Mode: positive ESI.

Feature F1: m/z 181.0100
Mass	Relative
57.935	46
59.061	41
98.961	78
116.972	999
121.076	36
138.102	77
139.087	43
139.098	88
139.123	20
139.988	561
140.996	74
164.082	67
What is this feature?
Reads as inorganic or metal-containing ion. A better scan would help confirm this. Retention 7.2 min.

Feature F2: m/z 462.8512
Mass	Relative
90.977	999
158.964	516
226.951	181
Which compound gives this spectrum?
Reads as salt cluster ion (C4H8O10Cl2Na6K+). Retention 7.2 min.

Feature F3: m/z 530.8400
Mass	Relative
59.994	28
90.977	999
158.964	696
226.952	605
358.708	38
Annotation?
Reads as salt cluster ion (C5H9O12Cl2Na7K+). Retention 7.1 min.

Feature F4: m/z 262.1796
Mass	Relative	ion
57.070	26	C4H9+
58.066	215	C3H8N+
59.061	47
64.978	27
74.987	20
80.948	42
83.960	20
149.060	24	C9H9O2+ (loss of C7H15N)
189.091	46	C12H13O2+ (loss of C4H11N)
262.179	999	C16H24NO2+ (precursor)
Identity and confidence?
Ion formula probably C16H24NO2+. A better scan would help confirm this. Retention 7.0 min.
Possible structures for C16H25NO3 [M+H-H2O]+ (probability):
- Axomadol, COc1cccc(C2(O)CC(O)CCC2CN(C)C)c1, p=0.30
- none of these, p=0.70

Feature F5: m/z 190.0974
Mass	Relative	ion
66.034	53	C4H4N+ (loss of C6H8N2O)
73.029	118
84.045	124	C4H6NO+ (loss of C6H6N2)
87.977	178
104.008	258
107.060	281	C6H7N2+ (loss of C4H5NO)
118.086	44
121.972	39
123.971	54
125.071	276	C6H9N2O+ (loss of C4H3N)
148.087	130	C8H10N3+ (loss of C2H2O)
148.993	52
149.071	25	C8H9N2O+ (loss of C2H3N)
149.081	48
149.107	18
172.087	93	C10H10N3+ (loss of H2O)
173.081	53
190.096	999	C10H12N3O+ (precursor)
Identity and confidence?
Ion formula probably C10H12N3O+. Retention 6.9 min.
Possible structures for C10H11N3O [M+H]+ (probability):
- Cc1cc(C)n2c(=O)cc(C)nc2n1 (in silico), p=0.11
- none of these, p=0.89

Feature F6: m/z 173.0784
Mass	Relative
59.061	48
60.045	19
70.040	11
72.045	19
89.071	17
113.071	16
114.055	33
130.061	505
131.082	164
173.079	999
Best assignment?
Low-mass fragments fit 131.082 C5H11N2O2+, 114.055 C5H8NO2+. Retention 7.0 min.

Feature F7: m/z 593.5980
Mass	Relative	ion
309.326	310	C20H41N2+
310.309	999	C20H40NO+
311.314	69
327.337	218	C20H43N2O+
593.600	61	C38H77N2O2+ (precursor)
Best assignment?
Likely CCCCCCCCCCCCCCCCCC(=O)NCCNC(=O)CCCCCCCCCCCCCCCCC or a close isomer (C38H76N2O2, [M+H]+). Likely class: Fatty Acyls. Retention 7.1 min.
Possible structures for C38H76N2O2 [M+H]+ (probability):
- CCCCCCCCCCCCCCCCCC(=O)NCCNC(=O)CCCCCCCCCCCCCCCCC, p=0.75
- none of these, p=0.25

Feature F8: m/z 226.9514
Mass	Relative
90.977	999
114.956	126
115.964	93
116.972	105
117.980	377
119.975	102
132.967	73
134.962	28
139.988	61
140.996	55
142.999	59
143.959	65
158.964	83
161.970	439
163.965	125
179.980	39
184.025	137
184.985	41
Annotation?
Reads as inorganic or metal-containing ion. Retention 7.0 min.

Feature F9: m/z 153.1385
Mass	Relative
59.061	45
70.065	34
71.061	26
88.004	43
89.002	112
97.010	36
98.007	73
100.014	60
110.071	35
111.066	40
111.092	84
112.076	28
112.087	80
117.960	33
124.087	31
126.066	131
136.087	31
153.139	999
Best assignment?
Ion formula probably C9H17N2+. Retention 7.1 min.

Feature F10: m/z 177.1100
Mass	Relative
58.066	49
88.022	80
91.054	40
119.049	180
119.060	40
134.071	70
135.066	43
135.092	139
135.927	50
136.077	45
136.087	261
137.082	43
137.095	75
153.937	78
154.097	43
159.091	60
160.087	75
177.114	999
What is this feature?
Low-mass fragments fit 58.066 C3H8N+. Retention 6.9 min.

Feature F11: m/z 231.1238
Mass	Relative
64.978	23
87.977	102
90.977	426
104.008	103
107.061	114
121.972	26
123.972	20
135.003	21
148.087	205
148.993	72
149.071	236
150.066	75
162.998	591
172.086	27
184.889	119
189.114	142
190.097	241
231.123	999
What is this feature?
Composition C12H15N4O+; not identified further. A better scan would help confirm this. Retention 7.2 min.

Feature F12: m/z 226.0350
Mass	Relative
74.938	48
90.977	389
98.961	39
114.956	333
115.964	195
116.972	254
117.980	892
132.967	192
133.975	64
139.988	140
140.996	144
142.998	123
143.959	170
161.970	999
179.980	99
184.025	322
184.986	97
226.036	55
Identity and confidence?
Reads as inorganic or metal-containing ion. Retention 6.9 min.

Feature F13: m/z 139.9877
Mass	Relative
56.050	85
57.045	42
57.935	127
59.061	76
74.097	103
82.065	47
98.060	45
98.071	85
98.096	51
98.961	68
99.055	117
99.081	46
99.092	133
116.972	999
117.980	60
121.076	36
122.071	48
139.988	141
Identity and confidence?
Reads as nickel adduct ion (NiC4H6N2+). Retention 7.0 min.

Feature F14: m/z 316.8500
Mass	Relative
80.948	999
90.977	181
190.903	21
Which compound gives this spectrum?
Reads as inorganic or metal-containing ion. Retention 7.2 min.

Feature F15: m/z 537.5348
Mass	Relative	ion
132.115	29
281.295	234	C18H37N2+
282.279	999	C18H36NO+
283.283	30
299.305	189	C18H39N2O+
327.133	30
462.187	29
Annotation?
[M+H]+ of C34H68N2O2; a weak lead is N-[2-(hexadecanoylamino)ethyl]hexadecanamide, CCCCCCCCCCCCCCCC(=O)NCCNC(=O)CCCCCCCCCCCCCCC or something close to it. Likely class: Fatty Acyls. Retention 6.9 min.
Possible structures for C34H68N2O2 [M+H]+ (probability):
- N-[2-(hexadecanoylamino)ethyl]hexadecanamide, CCCCCCCCCCCCCCCC(=O)NCCNC(=O)CCCCCCCCCCCCCCC, p=0.68
- none of these, p=0.32

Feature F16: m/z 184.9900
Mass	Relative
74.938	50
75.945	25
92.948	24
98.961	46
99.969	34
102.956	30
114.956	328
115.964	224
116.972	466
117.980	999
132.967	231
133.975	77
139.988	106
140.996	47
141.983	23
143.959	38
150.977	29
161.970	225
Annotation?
Reads as inorganic or metal-containing ion. Retention 7.1 min.

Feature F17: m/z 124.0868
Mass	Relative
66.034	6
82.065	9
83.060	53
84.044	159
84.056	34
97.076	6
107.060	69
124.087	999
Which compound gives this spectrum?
Composition C6H10N3+; not identified further. Retention 6.9 min.

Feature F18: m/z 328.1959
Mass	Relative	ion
73.029	616	C3H5O2+
89.060	999	C4H9O2+ from *CCOCCO
90.977	112
118.968	27
133.086	447
177.112	137	C8H17O4+ from *CCOCCOCCOCCO
235.896	114
240.875	40
245.882	35
263.890	222
283.174	429	C12H27O7+ (loss of CH3NO)
284.177	31
311.167	55
Best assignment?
Likely O=COCCOCCOCCOCCOCCOCCO (C13H26O8, [M+NH4]+). Likely class: Carboxylic acids and derivatives. Retention 6.9 min.
Possible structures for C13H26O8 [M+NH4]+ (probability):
- O=COCCOCCOCCOCCOCCOCCO, p=0.74
- none of these, p=0.26

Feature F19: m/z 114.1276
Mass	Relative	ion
56.050	191	C3H6N+ (loss of C4H10)
58.066	999	C3H8N+ (loss of C4H8)
59.061	265
60.045	35
69.045	58
69.070	34
70.065	42	C4H8N+ (loss of C3H8)
71.086	189	C5H11+ (loss of C2H5N)
72.081	112	C4H10N+ (loss of C3H6)
73.076	543
74.060	77
74.097	38
79.054	35
83.060	54
90.001	31
91.001	57
96.081	51
114.128	351	C7H16N+ (precursor)
Best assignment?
Likely formula C7H15N ([M+H]+, ion C7H16N+). Retention 6.9 min.
Possible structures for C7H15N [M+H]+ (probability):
- N-ethenyl-3-methylbutan-1-amine, C=CNCCC(C)C, p=0.06
- 1-(3-methylbutyl)aziridine, CC(C)CCN1CC1, p=0.05
- none of these, p=0.89

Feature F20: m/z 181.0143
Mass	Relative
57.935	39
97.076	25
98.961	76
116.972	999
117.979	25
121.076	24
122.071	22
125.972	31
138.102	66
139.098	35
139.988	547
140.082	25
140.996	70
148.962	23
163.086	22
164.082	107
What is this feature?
Reads as nickel adduct ion (NiC6H9N3+). Retention 6.9 min.

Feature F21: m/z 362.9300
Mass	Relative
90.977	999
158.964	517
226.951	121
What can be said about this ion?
Reads as salt cluster ion (C2H9O10SNa6+). Retention 7.2 min.

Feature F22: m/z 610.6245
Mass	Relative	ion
51.937	27
61.910	25
80.948	36
90.976	38
104.874	29
106.849	26
268.337	34
281.295	391	C18H37N2+
282.278	835	C18H36NO+
283.283	114
299.305	349	C18H39N2O+
309.326	332	C20H41N2+
310.309	999	C20H40NO+
311.313	40
327.338	223	C20H43N2O+
565.565	286	C36H73N2O2+ (loss of C2H7N)
566.565	39
Which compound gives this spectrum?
Ion formula probably C38H80N3O2+. Another ion of the same compound would help confirm this. Retention 7.2 min.

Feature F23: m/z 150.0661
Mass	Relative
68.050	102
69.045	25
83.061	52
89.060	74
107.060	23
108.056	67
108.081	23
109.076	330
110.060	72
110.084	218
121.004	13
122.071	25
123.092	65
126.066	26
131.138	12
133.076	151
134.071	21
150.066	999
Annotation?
Ion formula probably C7H8N3O+. Retention 6.9 min.

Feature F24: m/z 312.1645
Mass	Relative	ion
73.029	999	C3H5O2+
87.044	92	C4H7O2+
89.060	558	C4H9O2+
90.977	139
133.086	388
184.889	59
222.794	59
223.284	67
239.150	541	C10H23O6+ (loss of C2H3NO2)
What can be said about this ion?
Likely formula C12H22O8 ([M+NH4]+, ion C12H26NO8+). Likely class: Carboxylic acids and derivatives. Retention 7.1 min.
Possible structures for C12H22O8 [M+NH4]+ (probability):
- O=COCCOCCOCCOCCOCCOC=O (in silico), p=0.18
- none of these, p=0.82

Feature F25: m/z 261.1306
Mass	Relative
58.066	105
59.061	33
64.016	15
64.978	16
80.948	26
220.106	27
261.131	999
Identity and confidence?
Composition C10H22NaO6+; not identified further. Another ion of the same compound would help confirm this. Retention 7.1 min.

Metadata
MS platform: Q Exactive
Run type: blank
Method: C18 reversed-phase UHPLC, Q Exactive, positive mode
Dataset: EMP 500 Metabolomics
